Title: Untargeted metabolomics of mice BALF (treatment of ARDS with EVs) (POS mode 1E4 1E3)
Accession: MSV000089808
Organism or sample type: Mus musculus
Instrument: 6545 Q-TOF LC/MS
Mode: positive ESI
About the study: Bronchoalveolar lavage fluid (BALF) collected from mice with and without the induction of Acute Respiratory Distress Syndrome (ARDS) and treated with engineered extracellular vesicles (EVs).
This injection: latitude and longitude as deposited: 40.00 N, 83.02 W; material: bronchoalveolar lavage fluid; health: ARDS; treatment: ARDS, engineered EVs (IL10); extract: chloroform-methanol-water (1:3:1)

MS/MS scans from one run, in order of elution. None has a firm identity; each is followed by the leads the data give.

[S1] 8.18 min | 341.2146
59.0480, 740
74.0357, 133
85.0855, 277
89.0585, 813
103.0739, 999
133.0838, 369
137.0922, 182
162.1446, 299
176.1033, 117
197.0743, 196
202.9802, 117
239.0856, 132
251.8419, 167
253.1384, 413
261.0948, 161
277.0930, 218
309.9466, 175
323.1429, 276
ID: Tentative composition C15H33O8+.

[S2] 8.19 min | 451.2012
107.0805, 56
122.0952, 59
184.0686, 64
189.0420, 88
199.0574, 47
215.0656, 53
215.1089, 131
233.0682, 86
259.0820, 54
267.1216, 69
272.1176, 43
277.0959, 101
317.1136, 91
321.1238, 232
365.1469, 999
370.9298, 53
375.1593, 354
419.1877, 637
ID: Not annotated.

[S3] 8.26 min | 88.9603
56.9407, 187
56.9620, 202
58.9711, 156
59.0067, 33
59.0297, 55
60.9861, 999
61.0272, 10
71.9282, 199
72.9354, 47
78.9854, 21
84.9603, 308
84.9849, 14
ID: Reads as inorganic or metal-containing ion. (p = 0.80)

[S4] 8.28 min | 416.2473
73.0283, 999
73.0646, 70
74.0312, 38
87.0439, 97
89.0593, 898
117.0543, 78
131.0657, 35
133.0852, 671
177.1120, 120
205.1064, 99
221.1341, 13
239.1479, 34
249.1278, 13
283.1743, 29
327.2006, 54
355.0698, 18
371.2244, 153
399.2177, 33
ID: Ion C17H38NO10+, likely [M+NH4]+ of C17H34O10; structure open. Likely class: Carboxylic acids and derivatives. (p = 0.89).
Possible structures for C17H34O10 [M+NH4]+ (probability): O=COCCOCCOCCOCCOCCOCCOCCOCCO (in silico) 0.21; not listed 0.79
Annotated peaks: 371.2244 C16H35O9+ (loss of CH3NO); 327.2006 C14H31O8+ (loss of C3H7NO2); 205.1064 C9H17O5+; 177.1120 C8H17O4+; 133.0852 C6H13O3+; 117.0543 C5H9O3+; 89.0593 C4H9O2+; 87.0439 C4H7O2+; 73.0646 C4H9O+; 73.0283 C3H5O2+

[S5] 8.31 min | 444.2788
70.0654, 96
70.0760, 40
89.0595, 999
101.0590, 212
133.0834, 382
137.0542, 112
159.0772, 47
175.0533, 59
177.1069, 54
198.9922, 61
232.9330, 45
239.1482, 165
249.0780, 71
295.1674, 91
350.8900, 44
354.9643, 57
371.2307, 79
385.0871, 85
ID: Tentative composition C19H42NO10+. (p = 0.57).
Annotated peaks: 239.1482 C10H23O6+; 101.0590 C5H9O2+; 89.0595 C4H9O2+; 70.0654 C4H8N+

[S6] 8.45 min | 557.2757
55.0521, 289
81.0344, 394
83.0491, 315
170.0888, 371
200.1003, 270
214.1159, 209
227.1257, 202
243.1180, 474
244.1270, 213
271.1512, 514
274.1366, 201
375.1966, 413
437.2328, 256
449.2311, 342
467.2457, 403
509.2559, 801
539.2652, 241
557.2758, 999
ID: Losses from the precursor: H2O to 539.2652.

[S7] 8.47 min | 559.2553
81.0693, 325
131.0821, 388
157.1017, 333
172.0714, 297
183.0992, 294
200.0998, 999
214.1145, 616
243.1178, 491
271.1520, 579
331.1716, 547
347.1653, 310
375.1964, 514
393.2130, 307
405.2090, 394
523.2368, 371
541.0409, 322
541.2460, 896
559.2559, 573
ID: Losses from the precursor: H2O to 541.2460.

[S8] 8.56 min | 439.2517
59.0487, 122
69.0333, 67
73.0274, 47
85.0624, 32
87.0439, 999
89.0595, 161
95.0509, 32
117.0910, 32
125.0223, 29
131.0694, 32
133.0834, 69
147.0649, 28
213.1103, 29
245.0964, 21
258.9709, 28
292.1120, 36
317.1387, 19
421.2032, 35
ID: Ion C20H39O10+, likely [M+H]+ of C20H38O10; structure open. (p = 0.82).
Possible structures for C20H38O10 [M+H]+ (probability): C=C(C)C(=O)OCCOCCOCCOCCOCCOCCOCCOCCO 0.08; C=COCCOCCOCCOCCOCCOCCOCCOCCOC(C)=O 0.06; CC(=O)OCCOCCOCCOCCOCCOCCOCC1COC(C)(C)O1 (in silico) 0.04; not listed 0.82
Annotated peaks: 89.0595 C4H9O2+; 87.0439 C4H7O2+; 73.0274 C3H5O2+; 69.0333 C4H5O+; 59.0487 C3H7O+

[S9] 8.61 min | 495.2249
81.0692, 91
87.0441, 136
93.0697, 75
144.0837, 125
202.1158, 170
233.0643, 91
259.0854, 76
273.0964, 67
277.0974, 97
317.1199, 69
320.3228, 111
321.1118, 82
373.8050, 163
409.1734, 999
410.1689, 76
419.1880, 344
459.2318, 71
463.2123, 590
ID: No confident match or formula.

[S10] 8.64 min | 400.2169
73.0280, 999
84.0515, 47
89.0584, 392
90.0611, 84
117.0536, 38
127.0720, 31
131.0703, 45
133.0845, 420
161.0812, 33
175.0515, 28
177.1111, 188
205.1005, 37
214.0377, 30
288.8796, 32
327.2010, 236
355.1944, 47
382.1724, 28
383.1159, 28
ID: Tentative composition C16H34NO10+. (p = 0.65).
Possible structures for C16H30O10 [M+NH4]+ (probability): O=C(O)CCOCCOCCOCCOCCOCCOCCC(=O)O 0.38; O=COCCOCCOCCOCCOCCOCCOCCOC=O (in silico) 0.03; not listed 0.59
Annotated peaks: 355.1944 C15H31O9+ (loss of CH3NO); 327.2010 C14H31O8+ (loss of C2H3NO2); 177.1111 C8H17O4+; 133.0845 C6H13O3+; 131.0703 C6H11O3+; 89.0584 C4H9O2+; 73.0280 C3H5O2+

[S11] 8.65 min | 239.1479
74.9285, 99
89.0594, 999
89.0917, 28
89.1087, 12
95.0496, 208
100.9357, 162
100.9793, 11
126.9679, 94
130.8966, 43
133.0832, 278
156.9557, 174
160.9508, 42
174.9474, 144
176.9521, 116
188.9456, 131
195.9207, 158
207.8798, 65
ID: Tentatively pentaethylene glycol, OCCOCCOCCOCCOCCO (C10H22O6, [M+H]+). (p = 0.68).
Possible structures for C10H22O6 [M+H]+ (probability): pentaethylene glycol, OCCOCCOCCOCCOCCO 0.68; not listed 0.32
Annotated peaks: 95.0496 C6H7O+; 89.0594 C4H9O2+

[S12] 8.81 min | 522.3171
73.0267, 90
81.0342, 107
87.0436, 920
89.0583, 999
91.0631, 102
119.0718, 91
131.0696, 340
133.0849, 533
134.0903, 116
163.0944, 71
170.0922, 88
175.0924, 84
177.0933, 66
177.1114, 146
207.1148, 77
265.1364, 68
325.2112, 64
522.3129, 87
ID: No confident match or formula.

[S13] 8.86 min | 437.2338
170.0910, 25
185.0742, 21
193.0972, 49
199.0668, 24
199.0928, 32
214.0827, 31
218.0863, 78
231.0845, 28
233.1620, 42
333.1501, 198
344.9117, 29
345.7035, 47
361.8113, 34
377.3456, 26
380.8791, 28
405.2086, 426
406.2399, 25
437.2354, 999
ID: Losses from the precursor: CH4O to 405.2086.

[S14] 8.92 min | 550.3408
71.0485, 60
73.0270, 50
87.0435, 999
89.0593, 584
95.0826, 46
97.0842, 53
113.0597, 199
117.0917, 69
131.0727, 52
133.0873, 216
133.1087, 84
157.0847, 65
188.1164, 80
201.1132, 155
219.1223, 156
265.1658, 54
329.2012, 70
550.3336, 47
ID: Tentative composition C23H52NO13+. (p = 0.68).
Annotated peaks: 219.1223 C10H19O5+; 201.1132 C13H15NO+•; 157.0847 C8H13O3+; 113.0597 C6H9O2+; 89.0593 C4H9O2+; 87.0435 C4H7O2+; 73.0270 C3H5O2+; 71.0485 C4H7O+

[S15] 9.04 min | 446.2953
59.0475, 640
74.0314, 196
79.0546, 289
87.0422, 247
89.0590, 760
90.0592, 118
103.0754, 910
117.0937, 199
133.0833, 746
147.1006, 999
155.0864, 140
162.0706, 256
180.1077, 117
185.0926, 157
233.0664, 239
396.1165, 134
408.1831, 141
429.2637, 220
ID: Ion C19H44NO10+, likely [M+NH4]+ of C19H40O10; structure open.
